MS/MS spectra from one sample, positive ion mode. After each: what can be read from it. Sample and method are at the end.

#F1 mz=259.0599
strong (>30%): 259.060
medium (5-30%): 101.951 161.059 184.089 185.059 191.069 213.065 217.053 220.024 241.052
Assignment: Likely formula C14H10O5 ([M+H]+, ion C14H11O5+). tR 3.1 min.

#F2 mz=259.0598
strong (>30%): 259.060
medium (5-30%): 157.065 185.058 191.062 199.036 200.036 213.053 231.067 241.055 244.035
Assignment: Likely formula C14H10O5 ([M+H]+, ion C14H11O5+). tR 3.2 min.

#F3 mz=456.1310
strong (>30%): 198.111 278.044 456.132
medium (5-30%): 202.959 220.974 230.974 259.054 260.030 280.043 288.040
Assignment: Candidate ion formulas, none certain: C20H28NO7P2+ (score 0.20, explains 100%). tR 3.2 min.

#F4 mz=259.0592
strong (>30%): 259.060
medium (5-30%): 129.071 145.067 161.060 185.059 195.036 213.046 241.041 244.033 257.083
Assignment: Ion formula C14H11O5+; adduct and structure open. A better scan would help confirm this. tR 3.2 min.

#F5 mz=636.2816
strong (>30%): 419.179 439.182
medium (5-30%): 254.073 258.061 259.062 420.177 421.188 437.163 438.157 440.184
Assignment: Candidate ion formulas, none certain: C35H42NO10+ (score 0.09, explains 93%). tR 3.4 min.

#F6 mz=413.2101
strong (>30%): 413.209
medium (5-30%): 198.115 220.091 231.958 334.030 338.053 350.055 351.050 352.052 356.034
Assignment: Best ion formula, uncertain: C15H30N6NaO6+. Another ion of the same compound would help confirm this. tR 3.4 min.

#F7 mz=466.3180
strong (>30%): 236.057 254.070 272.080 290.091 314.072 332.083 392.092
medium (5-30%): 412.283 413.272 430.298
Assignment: Best ion formula, uncertain: C26H44NO6+. A better scan would help confirm this. Some main peaks are unassigned, so the spectrum may be mixed. tR 3.4 min.

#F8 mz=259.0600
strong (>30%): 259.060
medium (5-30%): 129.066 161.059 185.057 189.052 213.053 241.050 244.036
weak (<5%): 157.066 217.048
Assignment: Ion formula C14H11O5+; adduct and structure open. tR 3.5 min.

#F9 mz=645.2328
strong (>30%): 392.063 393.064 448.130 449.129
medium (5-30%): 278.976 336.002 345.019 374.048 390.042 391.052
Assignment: No annotation. tR 3.9 min.

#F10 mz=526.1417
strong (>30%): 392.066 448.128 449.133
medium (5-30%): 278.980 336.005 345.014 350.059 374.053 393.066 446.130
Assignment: No confident match or formula. tR 3.9 min.

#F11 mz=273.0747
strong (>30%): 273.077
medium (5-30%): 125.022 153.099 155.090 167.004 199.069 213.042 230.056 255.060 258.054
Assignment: Best ion formula, uncertain: C15H13O5+. tR 4.2 min.

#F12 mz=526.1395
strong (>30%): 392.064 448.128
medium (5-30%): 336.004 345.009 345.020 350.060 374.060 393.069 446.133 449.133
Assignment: Unknown. tR 4.5 min.

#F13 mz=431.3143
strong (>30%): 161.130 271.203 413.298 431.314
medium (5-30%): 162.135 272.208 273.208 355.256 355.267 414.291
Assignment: Best ion formula, uncertain: C27H43O4+. tR 7.0 min.

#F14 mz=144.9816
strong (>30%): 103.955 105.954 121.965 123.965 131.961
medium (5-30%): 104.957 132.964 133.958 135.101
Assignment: Reads as inorganic or metal-containing ion. tR 9.0 min.

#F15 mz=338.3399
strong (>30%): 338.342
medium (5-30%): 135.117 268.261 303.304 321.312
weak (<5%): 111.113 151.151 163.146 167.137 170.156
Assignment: Tentatively the lipid FA 22:1 amide (C22H43NO, [M+H]+). tR 9.3 min.
Peaks:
- 338.342 C22H44NO+ precursor
- 321.312 C22H41O+
- 303.304 C22H39+
- 268.261 C17H34NO+
- 170.156 C10H20NO+
- 135.117 C10H15+

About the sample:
Study organism: Fungi
Instrument: maXis
Study design: A collection of fungal isolates from varied environments profiled by LC-MS on a maXis instrument for the GNPS platform.
Sample metadata: method: maXis
Dataset: Fungi Collection
MassIVE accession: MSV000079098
